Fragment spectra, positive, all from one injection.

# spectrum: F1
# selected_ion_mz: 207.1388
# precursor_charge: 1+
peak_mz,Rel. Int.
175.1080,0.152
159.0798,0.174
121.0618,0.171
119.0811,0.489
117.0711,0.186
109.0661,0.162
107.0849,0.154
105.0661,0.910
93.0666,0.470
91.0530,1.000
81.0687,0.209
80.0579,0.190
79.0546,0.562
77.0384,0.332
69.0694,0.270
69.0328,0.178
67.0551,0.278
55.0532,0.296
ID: Tentative composition C13H19O2+. RT 1274 s.
Peak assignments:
- 159.0798 = C11H11O+
- 107.0849 = C8H11+
- 91.0530 = C7H7+
- 81.0687 = C6H9+
- 79.0546 = C6H7+
- 77.0384 = C6H5+
- 69.0694 = C5H9+
- 69.0328 = C4H5O+
- 67.0551 = C5H7+
- 55.0532 = C4H7+

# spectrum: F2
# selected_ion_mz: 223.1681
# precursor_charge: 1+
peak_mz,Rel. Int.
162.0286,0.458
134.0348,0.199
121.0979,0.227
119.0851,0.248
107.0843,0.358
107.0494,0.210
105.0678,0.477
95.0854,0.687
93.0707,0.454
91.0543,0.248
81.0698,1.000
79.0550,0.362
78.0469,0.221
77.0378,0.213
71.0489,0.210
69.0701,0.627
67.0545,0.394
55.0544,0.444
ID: Ion C14H23O2+, likely [M+H]+ of C14H22O2; structure open. RT 1331 s.
Peak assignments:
- 119.0851 = C9H11+
- 107.0843 = C8H11+
- 107.0494 = C7H7O+
- 105.0678 = C8H9+
- 95.0854 = C7H11+
- 93.0707 = C7H9+
- 91.0543 = C7H7+
- 81.0698 = C6H9+
- 79.0550 = C6H7+
- 77.0378 = C6H5+
- 71.0489 = C4H7O+
- 69.0701 = C5H9+
- 67.0545 = C5H7+
- 55.0544 = C4H7+

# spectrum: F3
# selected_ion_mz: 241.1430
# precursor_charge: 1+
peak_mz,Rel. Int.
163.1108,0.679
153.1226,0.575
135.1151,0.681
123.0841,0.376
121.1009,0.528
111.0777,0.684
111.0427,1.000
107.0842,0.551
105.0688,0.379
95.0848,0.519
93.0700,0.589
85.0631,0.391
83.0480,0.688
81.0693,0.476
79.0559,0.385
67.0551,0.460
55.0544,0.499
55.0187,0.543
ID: Tentative composition C13H21O4+. RT 1288 s.
Peak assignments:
- 163.1108 = C11H15O+
- 135.1151 = C10H15+
- 111.0427 = C6H7O2+
- 107.0842 = C8H11+
- 105.0688 = C8H9+
- 95.0848 = C7H11+
- 93.0700 = C7H9+
- 85.0631 = C5H9O+
- 83.0480 = C5H7O+
- 81.0693 = C6H9+
- 67.0551 = C5H7+
- 55.0544 = C4H7+
- 55.0187 = C3H3O+

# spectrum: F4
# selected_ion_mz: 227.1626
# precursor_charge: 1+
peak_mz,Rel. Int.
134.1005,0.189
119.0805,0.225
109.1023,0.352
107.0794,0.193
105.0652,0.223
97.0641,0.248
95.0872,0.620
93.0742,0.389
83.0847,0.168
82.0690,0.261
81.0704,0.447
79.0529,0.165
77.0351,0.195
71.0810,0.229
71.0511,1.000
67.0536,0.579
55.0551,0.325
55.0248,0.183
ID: Tentative composition C13H23O3+. Some main peaks are unassigned, so the spectrum may be mixed. RT 1316 s.

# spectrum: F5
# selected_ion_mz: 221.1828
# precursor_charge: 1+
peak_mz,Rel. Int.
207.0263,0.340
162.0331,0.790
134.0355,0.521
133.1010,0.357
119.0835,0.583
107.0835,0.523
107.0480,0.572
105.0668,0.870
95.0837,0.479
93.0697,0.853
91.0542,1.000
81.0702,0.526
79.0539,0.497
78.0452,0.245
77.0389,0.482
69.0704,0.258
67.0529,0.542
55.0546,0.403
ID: No formula scored well. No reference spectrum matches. RT 1283 s.

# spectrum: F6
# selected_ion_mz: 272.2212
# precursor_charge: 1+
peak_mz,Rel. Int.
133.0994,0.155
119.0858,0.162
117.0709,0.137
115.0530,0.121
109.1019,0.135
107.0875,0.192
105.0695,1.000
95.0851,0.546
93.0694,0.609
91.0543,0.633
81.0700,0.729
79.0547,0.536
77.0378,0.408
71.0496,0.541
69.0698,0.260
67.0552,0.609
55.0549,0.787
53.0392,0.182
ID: Ion C15H30NO3+, likely [M+NH4]+ of C15H26O3; structure open. RT 1247 s.
Peak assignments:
- 119.0858 = C9H11+
- 115.0530 = C9H7+
- 109.1019 = C8H13+
- 105.0695 = C8H9+
- 95.0851 = C7H11+
- 93.0694 = C7H9+
- 91.0543 = C7H7+
- 81.0700 = C6H9+
- 79.0547 = C6H7+
- 77.0378 = C6H5+
- 71.0496 = C4H7O+
- 69.0698 = C5H9+
- 67.0552 = C5H7+
- 55.0549 = C4H7+
- 53.0392 = C4H5+

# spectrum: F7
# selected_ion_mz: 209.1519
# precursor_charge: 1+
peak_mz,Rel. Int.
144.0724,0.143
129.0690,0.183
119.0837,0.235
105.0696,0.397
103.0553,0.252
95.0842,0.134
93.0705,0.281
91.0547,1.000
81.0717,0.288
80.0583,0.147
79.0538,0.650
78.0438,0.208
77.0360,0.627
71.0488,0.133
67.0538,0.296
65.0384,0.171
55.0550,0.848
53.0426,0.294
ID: Ion C13H21O2+, likely [M+H]+ of C13H20O2; structure open. RT 1252 s.
Structure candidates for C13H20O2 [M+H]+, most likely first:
- CC(=O)C=CC12OC1(C)CCCC2(C)C 0.14
- not listed 0.86
Peak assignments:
- 119.0837 = C9H11+
- 105.0696 = C8H9+
- 103.0553 = C8H7+
- 95.0842 = C7H11+
- 93.0705 = C7H9+
- 91.0547 = C7H7+
- 79.0538 = C6H7+
- 71.0488 = C4H7O+
- 67.0538 = C5H7+
- 65.0384 = C5H5+
- 55.0550 = C4H7+

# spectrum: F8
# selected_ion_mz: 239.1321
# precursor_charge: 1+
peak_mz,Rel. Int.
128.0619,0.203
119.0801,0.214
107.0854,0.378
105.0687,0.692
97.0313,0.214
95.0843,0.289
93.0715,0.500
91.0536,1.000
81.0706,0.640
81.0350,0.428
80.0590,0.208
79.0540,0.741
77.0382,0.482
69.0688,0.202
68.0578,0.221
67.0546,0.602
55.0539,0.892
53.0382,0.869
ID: Fragments with one fitting formula: 119.0801 C4H11N2O2+, 107.0854 C8H11+, 81.0706 C6H9+, 79.0540 C6H7+, 77.0382 C6H5+, 69.0688 C5H9+, 67.0546 C5H7+, 55.0539 C4H7+. No formula scored well. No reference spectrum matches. RT 1305 s.

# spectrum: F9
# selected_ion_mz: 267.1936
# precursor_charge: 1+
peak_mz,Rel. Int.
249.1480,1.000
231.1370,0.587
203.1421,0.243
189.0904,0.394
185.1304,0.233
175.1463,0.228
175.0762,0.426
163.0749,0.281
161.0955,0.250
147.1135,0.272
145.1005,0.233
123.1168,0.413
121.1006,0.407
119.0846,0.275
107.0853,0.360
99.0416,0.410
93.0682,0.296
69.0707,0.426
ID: Tentative composition C16H27O3+. Some main peaks are unassigned, so the spectrum may be mixed. RT 1346 s.

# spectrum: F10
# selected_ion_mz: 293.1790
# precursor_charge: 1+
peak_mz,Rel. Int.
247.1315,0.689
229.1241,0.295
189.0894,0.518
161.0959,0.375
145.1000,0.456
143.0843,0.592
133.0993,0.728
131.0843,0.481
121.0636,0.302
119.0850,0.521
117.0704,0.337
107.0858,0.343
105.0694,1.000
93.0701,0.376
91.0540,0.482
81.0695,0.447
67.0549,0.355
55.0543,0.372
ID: Fragments with one fitting formula: 119.0850 C9H11+, 107.0858 C8H11+, 105.0694 C8H9+, 93.0701 C7H9+, 91.0540 C7H7+, 81.0695 C6H9+, 67.0549 C5H7+, 55.0543 C4H7+. Possible markers: 91.0540 (benzyl or tropylium). No formula scored well. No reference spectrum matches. RT 1248 s.

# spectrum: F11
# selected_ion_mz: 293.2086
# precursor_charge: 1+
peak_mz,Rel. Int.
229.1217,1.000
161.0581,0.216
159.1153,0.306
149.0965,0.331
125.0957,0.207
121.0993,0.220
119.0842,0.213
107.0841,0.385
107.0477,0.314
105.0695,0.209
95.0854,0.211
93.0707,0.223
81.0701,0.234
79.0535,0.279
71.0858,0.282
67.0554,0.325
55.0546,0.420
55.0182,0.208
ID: Ion C18H29O3+, likely [M+H]+ of C18H28O3; structure open. RT 1326 s.
Peak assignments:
- 161.0581 = C10H9O2+
- 159.1153 = C12H15+
- 149.0965 = C10H13O+
- 125.0957 = C8H13O+
- 119.0842 = C9H11+
- 107.0841 = C8H11+
- 107.0477 = C7H7O+
- 105.0695 = C8H9+
- 95.0854 = C7H11+
- 93.0707 = C7H9+
- 81.0701 = C6H9+
- 79.0535 = C6H7+
- 71.0858 = C5H11+
- 67.0554 = C5H7+
- 55.0546 = C4H7+
- 55.0182 = C3H3O+

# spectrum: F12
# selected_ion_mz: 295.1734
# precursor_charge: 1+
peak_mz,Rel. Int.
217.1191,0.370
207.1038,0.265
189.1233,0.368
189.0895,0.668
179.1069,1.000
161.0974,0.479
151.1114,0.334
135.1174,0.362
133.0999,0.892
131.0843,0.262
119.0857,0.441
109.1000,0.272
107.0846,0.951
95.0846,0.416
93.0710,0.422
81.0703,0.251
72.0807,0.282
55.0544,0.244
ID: Fragments with one fitting formula: 135.1174 C10H15+, 119.0857 C9H11+, 81.0703 C6H9+, 72.0807 C4H10N+, 55.0544 C4H7+. No formula scored well. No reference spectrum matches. RT 1306 s.

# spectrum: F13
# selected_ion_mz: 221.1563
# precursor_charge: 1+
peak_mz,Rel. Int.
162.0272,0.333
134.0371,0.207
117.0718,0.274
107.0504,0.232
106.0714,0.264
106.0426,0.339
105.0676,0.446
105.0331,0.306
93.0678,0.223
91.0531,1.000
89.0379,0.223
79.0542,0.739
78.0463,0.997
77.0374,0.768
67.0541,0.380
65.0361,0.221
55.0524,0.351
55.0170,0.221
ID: No formula scored well. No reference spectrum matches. RT 1294 s.

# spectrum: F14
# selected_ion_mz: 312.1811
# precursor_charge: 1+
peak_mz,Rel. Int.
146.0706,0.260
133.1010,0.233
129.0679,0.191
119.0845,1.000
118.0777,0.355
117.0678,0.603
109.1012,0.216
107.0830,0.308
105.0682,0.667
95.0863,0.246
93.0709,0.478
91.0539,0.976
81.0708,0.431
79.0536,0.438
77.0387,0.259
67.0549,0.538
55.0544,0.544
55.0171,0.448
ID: Neutral losses: C8H13NO5 to 109.1012. Fragments with one fitting formula: 109.1012 C8H13+, 95.0863 C7H11+, 93.0709 C7H9+, 91.0539 C7H7+, 81.0708 C6H9+, 77.0387 C6H5+, 67.0549 C5H7+, 55.0544 C4H7+, 55.0171 C3H3O+. Possible markers: 91.0539 (benzyl or tropylium). Ranked ion formulas (unconfirmed): C16H26NO5+ (score 0.36, explains 96%). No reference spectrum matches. RT 1333 s.

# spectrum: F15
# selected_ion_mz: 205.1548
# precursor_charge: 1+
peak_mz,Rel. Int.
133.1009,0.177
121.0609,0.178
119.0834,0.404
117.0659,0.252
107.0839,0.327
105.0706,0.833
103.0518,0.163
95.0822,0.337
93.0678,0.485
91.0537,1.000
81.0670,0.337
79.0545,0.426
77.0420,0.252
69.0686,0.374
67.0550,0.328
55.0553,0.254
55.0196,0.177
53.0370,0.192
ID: Fragments with one fitting formula: 69.0686 C5H9+, 55.0553 C4H7+. No formula scored well. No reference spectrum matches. RT 1332 s.

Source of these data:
Species: Sarcandra hainanensis
Mass spectrometer: 6520B Q-TOF LC/MS
Preparation in this study: Plant extract analysed by UPLC-MS/MS on an Agilent 6520B Q-TOF in positive mode, with separate acquisitions for precursor ranges 200-400, 400-600 and 600-1000.
Material: plant extract
Data set: UPLC-MS/MS data of Sarcandra hainanensis extract
